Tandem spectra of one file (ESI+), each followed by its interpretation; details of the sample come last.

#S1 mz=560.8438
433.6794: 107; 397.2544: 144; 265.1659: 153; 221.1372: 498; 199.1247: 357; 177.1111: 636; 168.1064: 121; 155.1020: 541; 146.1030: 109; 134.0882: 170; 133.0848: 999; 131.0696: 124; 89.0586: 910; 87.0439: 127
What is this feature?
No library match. No formula scored well. Fragments with one fitting formula: 89.0586 C4H9O2+, 87.0439 C4H7O2+. Possible markers: 89.0586 (polyethylene glycol unit). tR 3.5 min.

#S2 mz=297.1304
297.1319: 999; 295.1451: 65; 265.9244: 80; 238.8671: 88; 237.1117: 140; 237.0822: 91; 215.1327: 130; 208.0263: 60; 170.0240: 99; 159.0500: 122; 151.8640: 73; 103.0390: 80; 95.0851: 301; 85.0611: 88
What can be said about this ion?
Ion formula C13H22NaO6+; adduct and structure open. This scan alone may not settle the call. tR 4.2 min.

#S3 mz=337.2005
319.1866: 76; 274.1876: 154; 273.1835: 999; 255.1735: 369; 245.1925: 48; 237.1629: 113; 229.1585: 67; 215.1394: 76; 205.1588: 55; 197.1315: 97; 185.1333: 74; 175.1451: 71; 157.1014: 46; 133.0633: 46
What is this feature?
Ion C19H29O5+, likely [M+H]+ of C19H28O5; structure open. tR 4.2 min.
Annotated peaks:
273.1835: C18H25O2+ (CH2O2 + H2O lost)
255.1735: C18H23O+ (CH6O4 lost)
237.1629: C18H21+ (CH8O5 lost)
229.1585: C16H21O+ (C3H8O4 lost)
205.1588: C14H21O+ (C5H8O4 lost)
157.1014: C12H13+ (C7H16O5 lost)

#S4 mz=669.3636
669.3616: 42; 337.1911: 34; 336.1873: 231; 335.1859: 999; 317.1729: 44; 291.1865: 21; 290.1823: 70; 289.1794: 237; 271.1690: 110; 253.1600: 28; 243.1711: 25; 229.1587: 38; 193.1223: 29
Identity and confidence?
Tentative composition C38H53O10+. tR 3.8 min.
Annotated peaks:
669.3616: precursor
335.1859: C19H27O5+
317.1729: C19H25O4+
289.1794: C18H25O3+
271.1690: C18H23O2+

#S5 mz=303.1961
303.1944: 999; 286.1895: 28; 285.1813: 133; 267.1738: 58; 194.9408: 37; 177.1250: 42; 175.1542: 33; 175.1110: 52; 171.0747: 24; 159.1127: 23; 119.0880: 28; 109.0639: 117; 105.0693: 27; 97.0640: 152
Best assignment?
Ion formula C19H27O3+; adduct and structure open. tR 3.7 min.

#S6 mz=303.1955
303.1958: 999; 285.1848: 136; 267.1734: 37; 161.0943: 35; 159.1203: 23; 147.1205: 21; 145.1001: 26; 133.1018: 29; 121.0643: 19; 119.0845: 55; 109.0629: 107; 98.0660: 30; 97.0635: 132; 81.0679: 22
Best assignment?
Ion formula C19H27O3+; adduct and structure open. This scan alone may not settle the call. tR 3.7 min.

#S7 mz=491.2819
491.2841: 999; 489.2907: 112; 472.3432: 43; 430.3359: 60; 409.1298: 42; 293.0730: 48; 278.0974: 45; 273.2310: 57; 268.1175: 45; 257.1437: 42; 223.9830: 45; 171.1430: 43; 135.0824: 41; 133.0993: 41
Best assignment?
Tentative composition C22H44NaO10+. Another ion of the same compound would help confirm this. tR 4.2 min.

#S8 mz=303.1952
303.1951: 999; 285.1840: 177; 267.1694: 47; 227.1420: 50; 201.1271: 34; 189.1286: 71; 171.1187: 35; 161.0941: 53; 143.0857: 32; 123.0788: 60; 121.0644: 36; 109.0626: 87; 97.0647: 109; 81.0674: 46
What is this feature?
Ion formula C19H27O3+; adduct and structure open. tR 3.7 min.

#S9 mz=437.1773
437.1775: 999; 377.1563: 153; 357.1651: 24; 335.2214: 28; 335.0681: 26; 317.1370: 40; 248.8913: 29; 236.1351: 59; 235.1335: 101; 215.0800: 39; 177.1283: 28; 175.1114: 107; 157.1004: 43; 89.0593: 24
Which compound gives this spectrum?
Tentative composition C20H30NaO9+. tR 4.2 min.

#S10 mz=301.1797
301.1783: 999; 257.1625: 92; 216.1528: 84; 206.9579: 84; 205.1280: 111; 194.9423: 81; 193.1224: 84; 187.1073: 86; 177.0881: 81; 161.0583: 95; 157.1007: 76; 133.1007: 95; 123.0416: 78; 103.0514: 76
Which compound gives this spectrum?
Tentative composition C19H25O3+. tR 3.6 min.

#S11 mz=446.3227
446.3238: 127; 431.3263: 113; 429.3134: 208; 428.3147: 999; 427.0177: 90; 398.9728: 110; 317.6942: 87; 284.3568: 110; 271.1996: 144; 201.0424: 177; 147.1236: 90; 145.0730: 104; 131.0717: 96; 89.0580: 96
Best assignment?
Tentative composition C25H45NNaO4+. This scan alone may not settle the call. tR 4.1 min.
Annotated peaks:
446.3238: precursor
428.3147: C25H43NNaO3+ (H2O lost)

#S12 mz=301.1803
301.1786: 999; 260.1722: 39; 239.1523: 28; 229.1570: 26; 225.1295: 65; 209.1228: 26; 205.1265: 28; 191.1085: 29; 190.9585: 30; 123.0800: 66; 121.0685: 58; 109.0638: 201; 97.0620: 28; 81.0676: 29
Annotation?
Ion formula C19H25O3+; adduct and structure open. tR 3.6 min.

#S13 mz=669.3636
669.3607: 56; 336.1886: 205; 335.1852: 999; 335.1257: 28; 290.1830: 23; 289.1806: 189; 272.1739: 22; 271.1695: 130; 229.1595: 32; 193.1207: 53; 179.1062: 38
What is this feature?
Tentative composition C38H53O10+. tR 3.8 min.
Annotated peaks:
669.3607: precursor
335.1852: C19H27O5+
289.1806: C18H25O3+
271.1695: C18H23O2+
193.1207: C12H17O2+

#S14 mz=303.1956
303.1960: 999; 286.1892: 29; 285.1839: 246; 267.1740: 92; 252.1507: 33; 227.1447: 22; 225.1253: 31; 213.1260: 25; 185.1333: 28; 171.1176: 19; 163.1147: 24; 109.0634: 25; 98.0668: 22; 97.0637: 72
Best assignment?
Ion formula C19H27O3+; adduct and structure open. This scan alone may not settle the call. tR 3.8 min.
Chance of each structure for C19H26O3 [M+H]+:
9alpha-hydroxy-androst-4-ene-3,17-dione, CC12CCC3(O)C(CCC4=CC(=O)CCC43C)C1CCC2=O, p=8%
4-Androsten-11beta-ol-3,17-dione, CC12CC(O)C3C(CCC4=CC(=O)CCC43C)C1CCC2=O, p=7%
7alpha-Hydroxyandrost-4-ene-3,17-dione, CC12CCC3C(C(O)CC4=CC(=O)CCC43C)C1CCC2=O, p=4%
7-Keto-dehydroepiandrosterone, CC12CCC3C(C(=O)C=C4CC(O)CCC43C)C1CCC2=O, p=3%
other, p=78%
Annotated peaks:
303.1960: precursor
285.1839: C19H25O2+ (H2O lost)
267.1740: C19H23O+ (2 H2O lost)
252.1507: C18H20O+•
213.1260: C15H17O+ (C4H10O2 lost)
171.1176: C13H15+ (C6H12O3 lost)
97.0637: C6H9O+

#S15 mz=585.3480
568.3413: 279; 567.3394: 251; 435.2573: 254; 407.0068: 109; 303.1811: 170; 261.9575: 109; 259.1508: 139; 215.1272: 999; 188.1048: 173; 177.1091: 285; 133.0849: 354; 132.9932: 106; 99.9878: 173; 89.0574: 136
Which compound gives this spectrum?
Ion C27H53O13+, likely [M+H]+ of C27H52O13; structure open. tR 3.9 min.
Chance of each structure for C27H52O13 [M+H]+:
C#CCOCCOCCOCCOCCOCCOCCOCCOCCOCCOCCOCCOCCO, p=38%
CC(C)(C)OC(=O)CCOCCOCCOCCOCCOCCOCCOCCOCCOCCOCC=O, p=9%
CC(=O)OCCOCCOCCOCCOCCOCCOCCOCCOCCOCCC(=O)OC(C)(C)C, p=5%
other, p=48%
Annotated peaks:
567.3394: C27H51O12+ (H2O lost)
435.2573: C21H39O9+ (C6H14O4 lost)
303.1811: C15H27O6+
215.1272: C11H19O4+
133.0849: C6H13O3+

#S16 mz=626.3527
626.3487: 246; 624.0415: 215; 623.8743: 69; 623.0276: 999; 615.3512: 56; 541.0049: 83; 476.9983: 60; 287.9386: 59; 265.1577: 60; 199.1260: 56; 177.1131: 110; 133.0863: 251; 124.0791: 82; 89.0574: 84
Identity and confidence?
Tentative composition C30H53NNaO11+. Another ion of the same compound would help confirm this. Some main peaks are unassigned, so the spectrum may be mixed. tR 3.6 min.

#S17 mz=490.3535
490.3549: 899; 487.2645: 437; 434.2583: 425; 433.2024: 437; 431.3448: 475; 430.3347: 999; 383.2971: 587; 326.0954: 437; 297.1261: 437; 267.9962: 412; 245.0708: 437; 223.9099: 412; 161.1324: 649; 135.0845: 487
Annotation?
Tentative composition C29H48NO5+. Some main peaks are unassigned, so the spectrum may be mixed. tR 4.3 min.

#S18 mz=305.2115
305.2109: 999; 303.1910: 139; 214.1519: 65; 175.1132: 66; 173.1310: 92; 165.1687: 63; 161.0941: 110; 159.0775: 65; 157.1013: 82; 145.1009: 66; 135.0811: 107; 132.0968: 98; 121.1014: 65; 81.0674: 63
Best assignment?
Ion formula C19H29O3+; adduct and structure open. tR 3.8 min.

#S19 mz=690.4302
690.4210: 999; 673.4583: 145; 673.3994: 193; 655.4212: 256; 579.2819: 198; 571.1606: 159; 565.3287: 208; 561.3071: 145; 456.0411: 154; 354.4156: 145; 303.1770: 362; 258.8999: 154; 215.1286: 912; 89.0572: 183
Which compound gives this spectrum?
Tentative composition C31H64NO15+. This scan alone may not settle the call. tR 3.9 min.

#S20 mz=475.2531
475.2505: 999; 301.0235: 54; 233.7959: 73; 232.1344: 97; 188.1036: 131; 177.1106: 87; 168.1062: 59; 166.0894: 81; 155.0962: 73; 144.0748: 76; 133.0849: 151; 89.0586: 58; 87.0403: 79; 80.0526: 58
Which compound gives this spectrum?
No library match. No formula scored well. Fragments with one fitting formula: 89.0586 C4H9O2+. Possible markers: 89.0586 (polyethylene glycol unit). tR 3.7 min.

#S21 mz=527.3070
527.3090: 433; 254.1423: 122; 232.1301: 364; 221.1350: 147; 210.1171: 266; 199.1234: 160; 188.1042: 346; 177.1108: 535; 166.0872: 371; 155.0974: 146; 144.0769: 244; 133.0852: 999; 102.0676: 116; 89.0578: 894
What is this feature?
Tentative composition C24H47O12+. This scan alone may not settle the call. tR 3.5 min.
Annotated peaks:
527.3090: precursor
177.1108: C8H17O4+
133.0852: C6H13O3+

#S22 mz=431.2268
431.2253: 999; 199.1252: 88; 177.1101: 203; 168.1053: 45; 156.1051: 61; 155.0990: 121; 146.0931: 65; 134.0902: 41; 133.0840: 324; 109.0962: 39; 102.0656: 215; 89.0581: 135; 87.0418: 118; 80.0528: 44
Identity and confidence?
Tentative composition C19H36NaO9+. Another ion of the same compound would help confirm this. tR 3.7 min.

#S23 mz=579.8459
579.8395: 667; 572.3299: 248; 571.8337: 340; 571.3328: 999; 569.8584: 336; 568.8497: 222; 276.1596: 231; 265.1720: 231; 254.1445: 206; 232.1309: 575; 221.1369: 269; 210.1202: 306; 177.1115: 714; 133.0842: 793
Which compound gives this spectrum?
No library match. No formula scored well. tR 3.5 min.

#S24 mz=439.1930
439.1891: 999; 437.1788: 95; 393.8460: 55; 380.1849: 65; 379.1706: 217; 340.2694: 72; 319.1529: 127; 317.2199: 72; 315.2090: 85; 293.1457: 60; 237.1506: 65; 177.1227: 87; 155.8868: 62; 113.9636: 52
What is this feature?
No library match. No formula scored well. Precursor loses C2H4O2 to 379.1706. tR 4.3 min.

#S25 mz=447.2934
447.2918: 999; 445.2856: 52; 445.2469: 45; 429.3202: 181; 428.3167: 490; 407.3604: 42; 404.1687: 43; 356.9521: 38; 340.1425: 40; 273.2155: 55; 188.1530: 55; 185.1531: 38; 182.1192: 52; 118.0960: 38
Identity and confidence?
Tentative composition C21H44NaO8+. Another ion of the same compound would help confirm this. tR 4.0 min.

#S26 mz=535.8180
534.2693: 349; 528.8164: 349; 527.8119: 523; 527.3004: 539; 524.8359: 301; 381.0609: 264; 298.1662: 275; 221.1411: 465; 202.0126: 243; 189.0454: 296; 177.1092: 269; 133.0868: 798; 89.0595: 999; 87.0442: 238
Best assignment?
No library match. No formula scored well. Fragments with one fitting formula: 89.0595 C4H9O2+, 87.0442 C4H7O2+. Possible markers: 89.0595 (polyethylene glycol unit). tR 3.5 min.

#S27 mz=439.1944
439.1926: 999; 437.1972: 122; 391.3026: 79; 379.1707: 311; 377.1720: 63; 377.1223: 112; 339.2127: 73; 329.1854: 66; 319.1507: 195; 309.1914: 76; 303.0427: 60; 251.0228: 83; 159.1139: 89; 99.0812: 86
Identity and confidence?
Tentative composition C20H32NaO9+. tR 4.3 min.
Annotated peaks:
439.1926: precursor
379.1707: C18H28NaO7+ (C2H4O2 lost)
339.2127: C17H32NaO5+ (C3O4 lost)
319.1507: C16H24NaO5+ (C4H8O4 lost)
309.1914: C14H29O7+ (C6H3NaO2 lost)
99.0812: C6H11O+

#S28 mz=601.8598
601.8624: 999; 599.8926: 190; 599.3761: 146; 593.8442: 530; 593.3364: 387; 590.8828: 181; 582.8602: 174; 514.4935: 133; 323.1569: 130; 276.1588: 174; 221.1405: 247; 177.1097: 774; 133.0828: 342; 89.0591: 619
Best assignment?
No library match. No formula scored well. Fragments with one fitting formula: 89.0591 C4H9O2+. Possible markers: 89.0591 (polyethylene glycol unit). tR 3.6 min.

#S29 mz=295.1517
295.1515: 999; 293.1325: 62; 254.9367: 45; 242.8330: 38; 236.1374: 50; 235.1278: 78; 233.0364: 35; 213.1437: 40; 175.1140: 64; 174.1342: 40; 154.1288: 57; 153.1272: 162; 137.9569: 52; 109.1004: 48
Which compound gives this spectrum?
Tentative composition C14H24NaO5+. tR 4.3 min.

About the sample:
Source: Homo sapiens
Acquired on: maXis
Study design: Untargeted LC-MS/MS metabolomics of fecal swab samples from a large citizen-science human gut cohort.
Material: feces
Extract: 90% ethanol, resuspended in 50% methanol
Clinical group: healthy
Study: AmericanGut3K dataset
